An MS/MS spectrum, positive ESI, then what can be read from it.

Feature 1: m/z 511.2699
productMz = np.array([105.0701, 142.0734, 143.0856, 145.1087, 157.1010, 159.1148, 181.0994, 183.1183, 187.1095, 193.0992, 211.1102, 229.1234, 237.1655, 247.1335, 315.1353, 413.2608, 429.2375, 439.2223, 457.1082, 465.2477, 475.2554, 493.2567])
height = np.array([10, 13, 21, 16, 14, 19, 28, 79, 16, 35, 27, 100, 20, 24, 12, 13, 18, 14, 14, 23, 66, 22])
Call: Mass differences fit H2O to 493.2567. By mass alone: 105.0701 C8H9+. RT 4.3 min.

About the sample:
Source given for the study: unidentified soil organisms
Mass spectrometer: TripleTOF 5600
Material: soil
Method: positive mode, TripleTOF 5600
Title: Nitrogen deposition soil samples
